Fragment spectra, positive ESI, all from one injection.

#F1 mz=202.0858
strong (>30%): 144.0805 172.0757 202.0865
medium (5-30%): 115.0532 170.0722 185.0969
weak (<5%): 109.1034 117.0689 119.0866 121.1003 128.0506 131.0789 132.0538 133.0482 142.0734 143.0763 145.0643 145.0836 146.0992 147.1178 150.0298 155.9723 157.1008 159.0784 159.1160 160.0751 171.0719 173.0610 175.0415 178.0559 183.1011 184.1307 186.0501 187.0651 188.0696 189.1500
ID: Best ion formula, uncertain: C12H12NO2+. This scan alone may not settle the call. Retention time: 1.8 min.
Peaks: m/z 115.0532 C9H7+ (loss of C3H5NO2); m/z 117.0689 C9H9+ (loss of C3H3NO2); m/z 144.0805 C10H10N+ (loss of C2H2O2); m/z 160.0751 C10H10NO+ (loss of C2H2O); m/z 172.0757 C11H10NO+ (loss of CH2O); m/z 202.0865 C12H12NO2+ (precursor)

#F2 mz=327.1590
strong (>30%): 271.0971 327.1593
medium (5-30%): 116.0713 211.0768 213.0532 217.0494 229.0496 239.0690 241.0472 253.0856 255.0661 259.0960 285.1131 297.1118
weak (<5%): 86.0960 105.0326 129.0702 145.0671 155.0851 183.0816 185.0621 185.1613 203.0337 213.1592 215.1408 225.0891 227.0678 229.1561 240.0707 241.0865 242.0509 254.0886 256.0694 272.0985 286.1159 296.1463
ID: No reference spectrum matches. No formula scored well. Precursor loses C4H8 to 271.0971, C5H8 to 259.0960. Low-mass fragments fit 155.0851 C12H11+, 129.0702 C10H9+, 86.0960 C5H12N+. Retention time: 1.6 min.

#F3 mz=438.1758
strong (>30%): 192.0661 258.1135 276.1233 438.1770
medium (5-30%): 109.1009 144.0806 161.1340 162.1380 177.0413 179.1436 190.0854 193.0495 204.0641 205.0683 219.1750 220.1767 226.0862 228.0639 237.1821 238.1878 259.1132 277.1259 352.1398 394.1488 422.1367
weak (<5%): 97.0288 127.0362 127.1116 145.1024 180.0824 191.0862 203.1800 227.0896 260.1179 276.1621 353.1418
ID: Ion C21H28NO9+, likely [M+H]+ of C21H27NO9; structure open. This scan alone may not settle the call. Retention time: 1.7 min.
Peaks: m/z 97.0288 C5H5O2+; m/z 109.1009 C8H13+; m/z 127.1116 C8H15O+; m/z 144.0806 C10H10N+; m/z 177.0413 C9H7NO3+•; m/z 179.1436 C12H19O+; m/z 190.0854 C11H12NO2+; m/z 193.0495 C10H9O4+; m/z 203.1800 C15H23+; m/z 204.0641 C11H10NO3+; m/z 226.0862 C14H12NO2+; m/z 228.0639 C13H10NO3+; m/z 276.1233 C15H18NO4+ (loss of C6H10O5); m/z 352.1398 C17H22NO7+ (loss of C4H6O2); m/z 394.1488 C19H24NO8+ (loss of C2H4O); m/z 438.1770 C21H28NO9+ (precursor)

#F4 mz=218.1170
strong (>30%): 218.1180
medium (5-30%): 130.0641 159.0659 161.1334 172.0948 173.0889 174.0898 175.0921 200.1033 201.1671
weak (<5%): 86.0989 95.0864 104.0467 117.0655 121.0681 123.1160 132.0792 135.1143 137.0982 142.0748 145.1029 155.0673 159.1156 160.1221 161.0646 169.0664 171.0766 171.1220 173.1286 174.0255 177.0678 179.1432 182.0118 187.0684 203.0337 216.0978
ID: Best ion formula, uncertain: C13H16NO2+. Retention time: 1.8 min.

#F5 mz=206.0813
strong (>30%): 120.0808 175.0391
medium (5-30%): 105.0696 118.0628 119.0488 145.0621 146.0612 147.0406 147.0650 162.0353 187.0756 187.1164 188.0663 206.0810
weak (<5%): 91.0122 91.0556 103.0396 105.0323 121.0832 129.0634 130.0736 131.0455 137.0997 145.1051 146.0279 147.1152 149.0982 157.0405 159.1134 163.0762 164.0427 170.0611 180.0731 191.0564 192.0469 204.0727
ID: Ion C11H12NO3+, likely [M+H]+ of C11H11NO3; structure open. This scan alone may not settle the call. Retention time: 1.9 min.
Peaks: m/z 105.0696 C8H9+ (loss of C3H3NO3); m/z 119.0488 C8H7O+ (loss of C3H5NO2); m/z 120.0808 C8H10N+ (loss of C3H2O3); m/z 175.0391 C10H7O3+ (loss of CH5N); m/z 206.0810 C11H12NO3+ (precursor)

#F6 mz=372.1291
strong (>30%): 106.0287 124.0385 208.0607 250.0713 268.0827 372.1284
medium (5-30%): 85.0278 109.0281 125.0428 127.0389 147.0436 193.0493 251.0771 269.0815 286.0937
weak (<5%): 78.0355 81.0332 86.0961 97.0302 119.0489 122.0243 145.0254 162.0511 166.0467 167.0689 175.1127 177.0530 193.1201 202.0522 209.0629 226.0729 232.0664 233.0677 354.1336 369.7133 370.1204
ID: Ion C16H22NO9+, likely [M+H]+ of C16H21NO9; structure open. Retention time: 1.6 min.
Structure candidates for C16H21NO9 [M+H]+, most likely first: CC(C)(OC1OC(COC(=O)c2cccnc2)C(O)C(O)C1O)C(=O)O (in silico) (0.13); something else (0.87)
Peaks: m/z 85.0278 C4H5O2+; m/z 106.0287 C6H4NO+; m/z 109.0281 C6H5O2+; m/z 119.0489 C8H7O+; m/z 124.0385 C6H6NO2+; m/z 127.0389 C6H7O3+; m/z 147.0436 C9H7O2+; m/z 193.0493 C10H9O4+ (loss of C6H13NO5); m/z 208.0607 C10H10NO4+ (loss of C6H12O5); m/z 250.0713 C12H12NO5+ (loss of C4H10O4); m/z 372.1284 C16H22NO9+ (precursor)

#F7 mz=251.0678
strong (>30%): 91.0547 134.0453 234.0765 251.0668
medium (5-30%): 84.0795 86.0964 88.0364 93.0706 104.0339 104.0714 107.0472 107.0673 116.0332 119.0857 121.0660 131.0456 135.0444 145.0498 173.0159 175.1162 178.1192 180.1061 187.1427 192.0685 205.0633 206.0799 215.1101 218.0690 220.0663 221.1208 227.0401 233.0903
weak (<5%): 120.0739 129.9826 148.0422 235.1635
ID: Best ion formula, uncertain: C14H12NaO3+. This scan alone may not settle the call. Some main peaks are unassigned, so the spectrum may be mixed. Retention time: 1.7 min.

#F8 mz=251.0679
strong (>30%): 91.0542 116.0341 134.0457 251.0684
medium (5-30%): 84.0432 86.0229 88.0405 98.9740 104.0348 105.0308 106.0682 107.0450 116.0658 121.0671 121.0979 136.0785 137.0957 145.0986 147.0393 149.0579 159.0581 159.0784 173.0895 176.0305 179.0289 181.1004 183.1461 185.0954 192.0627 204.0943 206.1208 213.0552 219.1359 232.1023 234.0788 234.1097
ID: Best ion formula, uncertain: C14H12NaO3+. This scan alone may not settle the call. Some main peaks are unassigned, so the spectrum may be mixed. Retention time: 1.7 min.

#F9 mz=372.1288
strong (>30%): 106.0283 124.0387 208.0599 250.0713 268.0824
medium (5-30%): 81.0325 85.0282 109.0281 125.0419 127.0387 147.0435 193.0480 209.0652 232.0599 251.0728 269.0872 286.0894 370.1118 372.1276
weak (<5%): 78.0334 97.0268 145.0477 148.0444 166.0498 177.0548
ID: Ion C16H22NO9+, likely [M+H]+ of C16H21NO9; structure open. Retention time: 1.6 min.
Structure candidates for C16H21NO9 [M+H]+, most likely first: CC(C)(OC1OC(COC(=O)c2cccnc2)C(O)C(O)C1O)C(=O)O (in silico) (0.13); something else (0.87)
Peaks: m/z 81.0325 C5H5O+; m/z 85.0282 C4H5O2+; m/z 106.0283 C6H4NO+; m/z 109.0281 C6H5O2+; m/z 124.0387 C6H6NO2+; m/z 127.0387 C6H7O3+; m/z 147.0435 C9H7O2+; m/z 177.0548 C10H9O3+ (loss of C6H13NO6); m/z 208.0599 C10H10NO4+ (loss of C6H12O5); m/z 250.0713 C12H12NO5+ (loss of C4H10O4); m/z 372.1276 C16H22NO9+ (precursor)

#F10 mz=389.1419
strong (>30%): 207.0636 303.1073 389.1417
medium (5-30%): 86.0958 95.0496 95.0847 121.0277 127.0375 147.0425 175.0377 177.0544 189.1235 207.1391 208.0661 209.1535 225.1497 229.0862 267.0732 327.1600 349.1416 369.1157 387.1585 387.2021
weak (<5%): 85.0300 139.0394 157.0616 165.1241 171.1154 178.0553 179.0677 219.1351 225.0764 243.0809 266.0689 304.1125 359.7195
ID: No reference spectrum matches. No formula scored well. Low-mass fragments fit 139.0394 C7H7O3+, 95.0847 C7H11+, 95.0496 C6H7O+, 86.0958 C5H12N+. Often a marker: 86.0958 (leucine or isoleucine immonium); isomers are possible. Retention time: 1.7 min.

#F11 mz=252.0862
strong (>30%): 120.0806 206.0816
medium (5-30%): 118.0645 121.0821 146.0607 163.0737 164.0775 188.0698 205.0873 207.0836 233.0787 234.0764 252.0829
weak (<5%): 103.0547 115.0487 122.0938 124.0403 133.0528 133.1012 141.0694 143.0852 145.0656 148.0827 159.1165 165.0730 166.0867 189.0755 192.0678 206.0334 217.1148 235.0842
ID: Likely n-carboxyacetyl-d-phenylalanine, O=C(O)CC(=O)NC(Cc1ccccc1)C(=O)O (C12H13NO5, [M+H]+). Likely class: Carboxylic acids and derivatives. Retention time: 1.9 min.
Structure candidates for C12H13NO5 [M+H]+, most likely first: n-carboxyacetyl-d-phenylalanine, O=C(O)CC(=O)NC(Cc1ccccc1)C(=O)O (0.72); something else (0.28)
Peaks: m/z 118.0645 C8H8N+ (loss of C4H6O5); m/z 120.0806 C8H10N+ phenylalanine immonium; m/z 146.0607 C9H8NO+ (loss of C3H6O4); m/z 188.0698 C11H10NO2+ (loss of CH2O2 + H2O); m/z 206.0816 C11H12NO3+ (loss of CH2O2); m/z 234.0764 C12H12NO4+ (loss of H2O)

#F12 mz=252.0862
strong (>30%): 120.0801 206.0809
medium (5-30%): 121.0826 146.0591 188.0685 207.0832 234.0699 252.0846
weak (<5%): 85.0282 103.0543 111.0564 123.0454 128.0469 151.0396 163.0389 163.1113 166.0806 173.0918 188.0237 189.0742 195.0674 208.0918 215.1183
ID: [M+H]+ of C12H13NO5; best candidate, uncertain: n-carboxyacetyl-d-phenylalanine, O=C(O)CC(=O)NC(Cc1ccccc1)C(=O)O. This scan alone may not settle the call. Retention time: 1.8 min.
Structure candidates for C12H13NO5 [M+H]+, most likely first: n-carboxyacetyl-d-phenylalanine, O=C(O)CC(=O)NC(Cc1ccccc1)C(=O)O (0.63); something else (0.37)
Peaks: m/z 120.0801 C8H10N+ (loss of C4H4O5); m/z 146.0591 C9H8NO+ (loss of C3H6O4); m/z 151.0396 C8H7O3+ (loss of C4H7NO2); m/z 206.0809 C11H12NO3+ (loss of CH2O2)

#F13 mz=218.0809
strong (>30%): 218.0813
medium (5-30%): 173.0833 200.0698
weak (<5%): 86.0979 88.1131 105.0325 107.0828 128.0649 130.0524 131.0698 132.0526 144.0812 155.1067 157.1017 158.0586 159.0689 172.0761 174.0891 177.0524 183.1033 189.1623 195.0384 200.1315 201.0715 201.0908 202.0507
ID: Ion C12H12NO3+, likely [M+H]+ of C12H11NO3; structure open. This scan alone may not settle the call. Retention time: 1.4 min.
Peaks: m/z 105.0325 C7H5O+ (loss of C5H7NO2); m/z 144.0812 C10H10N+ (loss of C2H2O3); m/z 172.0761 C11H10NO+ (loss of CH2O2); m/z 173.0833 C11H11NO+•; m/z 200.0698 C12H10NO2+ (loss of H2O); m/z 218.0813 C12H12NO3+ (precursor)

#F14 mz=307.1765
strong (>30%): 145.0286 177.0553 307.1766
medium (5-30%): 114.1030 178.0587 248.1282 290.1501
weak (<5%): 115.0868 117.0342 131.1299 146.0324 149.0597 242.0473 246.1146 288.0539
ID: The ion is C15H23N4O3+. This scan alone may not settle the call. Retention time: 1.7 min.

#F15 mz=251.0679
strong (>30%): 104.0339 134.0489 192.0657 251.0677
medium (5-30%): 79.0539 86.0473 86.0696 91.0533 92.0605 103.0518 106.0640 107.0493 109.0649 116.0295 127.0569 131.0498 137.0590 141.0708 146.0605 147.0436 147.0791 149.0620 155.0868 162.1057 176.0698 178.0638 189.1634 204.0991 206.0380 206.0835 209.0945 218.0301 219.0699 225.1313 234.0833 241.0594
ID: Best ion formula, uncertain: C14H12NaO3+. This scan alone may not settle the call. Retention time: 1.7 min.

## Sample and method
Source: Citrus sinensis
MS platform: maXis 4G
Preparation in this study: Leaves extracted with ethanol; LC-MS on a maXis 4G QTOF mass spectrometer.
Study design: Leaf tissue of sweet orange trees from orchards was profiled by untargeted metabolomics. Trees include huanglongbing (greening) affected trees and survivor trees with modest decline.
Material: leaf
Method: maXis 4G LC-MS
Extract: ethanol
Project: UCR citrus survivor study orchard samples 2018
